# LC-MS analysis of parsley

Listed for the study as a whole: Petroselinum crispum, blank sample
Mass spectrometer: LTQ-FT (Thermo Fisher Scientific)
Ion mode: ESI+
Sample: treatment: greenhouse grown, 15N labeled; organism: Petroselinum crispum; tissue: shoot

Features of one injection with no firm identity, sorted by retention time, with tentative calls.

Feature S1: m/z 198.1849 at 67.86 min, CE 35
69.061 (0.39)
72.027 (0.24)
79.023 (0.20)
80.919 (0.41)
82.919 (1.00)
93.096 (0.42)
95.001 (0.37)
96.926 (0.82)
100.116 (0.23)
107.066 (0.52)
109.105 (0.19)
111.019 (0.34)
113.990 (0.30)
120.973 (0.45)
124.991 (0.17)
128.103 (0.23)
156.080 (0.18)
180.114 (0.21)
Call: Unassigned.

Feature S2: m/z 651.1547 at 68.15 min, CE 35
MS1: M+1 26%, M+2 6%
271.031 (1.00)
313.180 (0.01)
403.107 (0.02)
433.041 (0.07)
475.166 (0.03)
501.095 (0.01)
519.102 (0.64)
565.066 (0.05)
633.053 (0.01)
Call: Composition C29H31O17+; not identified further. A better scan would help confirm this. Estimated probability 0.98.
Peak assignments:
- m/z 271.031 C7H11O11+
- m/z 433.041 C19H13O12+

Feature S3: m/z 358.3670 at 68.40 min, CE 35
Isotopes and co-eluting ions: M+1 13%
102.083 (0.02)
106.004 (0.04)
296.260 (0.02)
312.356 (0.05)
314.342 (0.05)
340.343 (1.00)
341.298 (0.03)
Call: Ion formula probably C22H48NO2+. Much of the strong signal is not assigned to this ion.

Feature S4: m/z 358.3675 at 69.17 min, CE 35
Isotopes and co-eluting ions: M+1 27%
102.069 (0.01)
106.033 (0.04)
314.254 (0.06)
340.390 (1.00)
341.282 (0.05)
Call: Ion formula probably C22H48NO2+. A better scan would help confirm this. Much of the strong signal is not assigned to this ion.

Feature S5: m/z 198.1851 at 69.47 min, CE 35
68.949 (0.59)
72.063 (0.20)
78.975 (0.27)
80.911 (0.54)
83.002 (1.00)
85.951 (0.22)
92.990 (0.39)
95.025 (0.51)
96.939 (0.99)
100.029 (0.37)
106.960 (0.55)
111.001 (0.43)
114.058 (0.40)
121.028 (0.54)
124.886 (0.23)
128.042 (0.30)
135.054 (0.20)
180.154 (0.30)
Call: Ion formula probably C12H24NO+. Much of the strong signal is not assigned to this ion.

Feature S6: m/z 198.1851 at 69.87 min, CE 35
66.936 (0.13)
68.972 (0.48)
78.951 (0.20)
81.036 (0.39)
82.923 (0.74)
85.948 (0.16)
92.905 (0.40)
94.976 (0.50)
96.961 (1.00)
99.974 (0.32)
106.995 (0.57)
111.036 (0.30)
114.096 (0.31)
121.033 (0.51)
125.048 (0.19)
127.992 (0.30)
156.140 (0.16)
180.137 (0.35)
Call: Ion formula probably C12H24NO+. Much of the strong signal is not assigned to this ion. The spectrum may be mixed.

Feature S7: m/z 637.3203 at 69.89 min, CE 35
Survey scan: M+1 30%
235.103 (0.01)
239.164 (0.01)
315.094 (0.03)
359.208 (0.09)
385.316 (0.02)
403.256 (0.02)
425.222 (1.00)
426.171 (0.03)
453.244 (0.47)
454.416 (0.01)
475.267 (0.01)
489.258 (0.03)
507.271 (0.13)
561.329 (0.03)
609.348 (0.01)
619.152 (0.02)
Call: Ranked ion formulas (unconfirmed): C27H50N4O11P+ 0.29.

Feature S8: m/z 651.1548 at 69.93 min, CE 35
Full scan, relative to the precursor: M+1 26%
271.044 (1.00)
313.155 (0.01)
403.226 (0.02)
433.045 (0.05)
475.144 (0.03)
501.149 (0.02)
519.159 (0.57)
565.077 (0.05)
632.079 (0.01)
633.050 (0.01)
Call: Ranked ion formulas (unconfirmed): C21H37N2O17P2+ 0.17.

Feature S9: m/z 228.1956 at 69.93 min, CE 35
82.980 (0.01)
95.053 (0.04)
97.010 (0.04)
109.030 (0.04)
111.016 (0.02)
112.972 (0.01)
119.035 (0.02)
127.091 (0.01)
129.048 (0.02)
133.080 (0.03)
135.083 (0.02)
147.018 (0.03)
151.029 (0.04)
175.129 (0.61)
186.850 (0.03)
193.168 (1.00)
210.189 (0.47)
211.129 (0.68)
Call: Ion formula probably C13H26NO2+. A better scan would help confirm this. Much of the strong signal is not assigned to this ion.

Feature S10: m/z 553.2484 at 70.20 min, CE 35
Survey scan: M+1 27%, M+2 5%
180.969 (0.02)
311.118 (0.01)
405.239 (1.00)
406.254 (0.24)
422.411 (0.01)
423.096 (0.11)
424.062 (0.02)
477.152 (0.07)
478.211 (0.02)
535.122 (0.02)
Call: Ranked ion formulas (unconfirmed): C28H43O7P2+ 0.42.

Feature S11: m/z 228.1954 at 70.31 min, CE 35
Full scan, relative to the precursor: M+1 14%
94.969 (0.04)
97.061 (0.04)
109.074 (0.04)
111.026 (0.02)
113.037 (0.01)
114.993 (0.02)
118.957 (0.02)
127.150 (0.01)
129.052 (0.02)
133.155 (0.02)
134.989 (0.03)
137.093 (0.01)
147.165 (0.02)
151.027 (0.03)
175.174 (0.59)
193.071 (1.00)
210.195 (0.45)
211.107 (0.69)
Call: Ion formula probably C13H26NO2+. Much of the strong signal is not assigned to this ion.

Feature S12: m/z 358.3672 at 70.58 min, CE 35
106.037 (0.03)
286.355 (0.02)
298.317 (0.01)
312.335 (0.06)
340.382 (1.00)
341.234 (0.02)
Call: Ion formula probably C22H48NO2+. Much of the strong signal is not assigned to this ion.

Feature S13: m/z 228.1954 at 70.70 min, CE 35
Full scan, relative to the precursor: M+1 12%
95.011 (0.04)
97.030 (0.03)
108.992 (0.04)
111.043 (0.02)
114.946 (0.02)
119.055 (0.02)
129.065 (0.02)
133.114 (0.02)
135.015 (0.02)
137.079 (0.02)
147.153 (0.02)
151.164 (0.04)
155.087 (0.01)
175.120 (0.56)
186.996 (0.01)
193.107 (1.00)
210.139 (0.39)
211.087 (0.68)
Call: Ion formula probably C13H26NO2+. Much of the strong signal is not assigned to this ion.

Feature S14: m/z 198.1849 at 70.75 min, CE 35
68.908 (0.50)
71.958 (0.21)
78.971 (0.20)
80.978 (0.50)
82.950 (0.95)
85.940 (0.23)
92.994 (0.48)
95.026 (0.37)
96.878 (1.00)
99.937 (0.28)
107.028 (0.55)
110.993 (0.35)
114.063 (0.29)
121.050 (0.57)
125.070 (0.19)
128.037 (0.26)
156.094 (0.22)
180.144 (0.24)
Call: Ion formula probably C12H24NO+. Much of the strong signal is not assigned to this ion.

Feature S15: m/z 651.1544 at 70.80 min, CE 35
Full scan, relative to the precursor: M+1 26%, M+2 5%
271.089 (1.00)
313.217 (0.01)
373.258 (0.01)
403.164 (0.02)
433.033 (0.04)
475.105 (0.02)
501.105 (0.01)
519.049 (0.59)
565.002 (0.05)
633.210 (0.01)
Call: Composition C29H31O17+; not identified further. A better scan would help confirm this. Much of the strong signal is not assigned to this ion.

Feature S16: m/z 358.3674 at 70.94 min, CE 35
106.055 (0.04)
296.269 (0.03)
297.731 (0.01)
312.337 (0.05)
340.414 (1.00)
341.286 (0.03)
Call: Ion formula probably C22H48NO2+. Much of the strong signal is not assigned to this ion.

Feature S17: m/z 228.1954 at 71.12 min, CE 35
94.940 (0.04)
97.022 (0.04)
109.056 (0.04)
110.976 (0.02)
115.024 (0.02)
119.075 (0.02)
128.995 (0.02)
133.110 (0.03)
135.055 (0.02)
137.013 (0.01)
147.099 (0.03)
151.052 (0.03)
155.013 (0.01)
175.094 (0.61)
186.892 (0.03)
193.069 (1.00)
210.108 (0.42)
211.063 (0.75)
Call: Ion formula probably C13H26NO2+. Much of the strong signal is not assigned to this ion. The spectrum may be mixed.

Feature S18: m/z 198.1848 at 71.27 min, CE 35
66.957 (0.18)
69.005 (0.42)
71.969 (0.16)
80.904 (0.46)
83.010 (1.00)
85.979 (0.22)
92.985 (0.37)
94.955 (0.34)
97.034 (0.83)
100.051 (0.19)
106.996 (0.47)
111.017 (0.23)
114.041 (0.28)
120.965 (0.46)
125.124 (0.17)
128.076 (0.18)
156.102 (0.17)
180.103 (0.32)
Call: Ion formula probably C12H24NO+. Much of the strong signal is not assigned to this ion.

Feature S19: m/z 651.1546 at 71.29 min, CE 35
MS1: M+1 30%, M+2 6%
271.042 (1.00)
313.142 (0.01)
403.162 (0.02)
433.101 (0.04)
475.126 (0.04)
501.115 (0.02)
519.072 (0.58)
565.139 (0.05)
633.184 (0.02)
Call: Ranked ion formulas (unconfirmed): C23H32N4O16P+ 0.19.

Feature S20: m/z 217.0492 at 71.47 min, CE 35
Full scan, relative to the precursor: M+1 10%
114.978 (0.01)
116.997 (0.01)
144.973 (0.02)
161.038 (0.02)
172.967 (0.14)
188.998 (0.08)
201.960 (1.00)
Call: Ion formula probably C12H9O4+. A better scan would help confirm this. Much of the strong signal is not assigned to this ion.

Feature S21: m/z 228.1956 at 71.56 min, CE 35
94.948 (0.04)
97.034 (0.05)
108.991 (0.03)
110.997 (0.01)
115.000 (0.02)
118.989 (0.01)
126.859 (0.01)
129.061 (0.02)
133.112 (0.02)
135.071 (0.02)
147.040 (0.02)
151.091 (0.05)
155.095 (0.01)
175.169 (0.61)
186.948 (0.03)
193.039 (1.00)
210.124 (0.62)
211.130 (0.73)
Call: Ion formula probably C13H26NO2+. Much of the strong signal is not assigned to this ion.

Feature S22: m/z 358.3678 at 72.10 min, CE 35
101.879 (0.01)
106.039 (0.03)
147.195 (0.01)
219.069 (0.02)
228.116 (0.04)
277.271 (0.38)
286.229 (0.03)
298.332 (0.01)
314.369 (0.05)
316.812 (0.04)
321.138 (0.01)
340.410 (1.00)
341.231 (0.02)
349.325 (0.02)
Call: Ion formula probably C22H48NO2+. Much of the strong signal is not assigned to this ion.

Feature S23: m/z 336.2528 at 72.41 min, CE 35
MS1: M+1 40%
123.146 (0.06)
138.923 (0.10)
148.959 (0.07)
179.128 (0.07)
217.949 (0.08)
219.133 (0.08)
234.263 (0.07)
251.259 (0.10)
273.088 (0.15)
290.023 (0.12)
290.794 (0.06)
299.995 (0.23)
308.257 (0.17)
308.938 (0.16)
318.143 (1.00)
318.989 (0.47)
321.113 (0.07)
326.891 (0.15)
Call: Ion formula probably C20H34NO3+. Much of the strong signal is not assigned to this ion.

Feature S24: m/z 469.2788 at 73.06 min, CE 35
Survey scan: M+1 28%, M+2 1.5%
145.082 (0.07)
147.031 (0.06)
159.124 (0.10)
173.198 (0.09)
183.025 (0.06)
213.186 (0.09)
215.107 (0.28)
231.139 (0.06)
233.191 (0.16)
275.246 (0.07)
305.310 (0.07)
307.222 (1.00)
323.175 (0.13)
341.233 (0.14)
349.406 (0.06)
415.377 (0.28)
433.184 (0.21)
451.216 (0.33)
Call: Ion formula probably C25H41O8+. Much of the strong signal is not assigned to this ion.

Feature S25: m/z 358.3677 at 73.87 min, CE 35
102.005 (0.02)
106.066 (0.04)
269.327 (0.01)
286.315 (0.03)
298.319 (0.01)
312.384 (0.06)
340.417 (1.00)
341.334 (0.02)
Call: Ion formula probably C22H48NO2+. Much of the strong signal is not assigned to this ion.
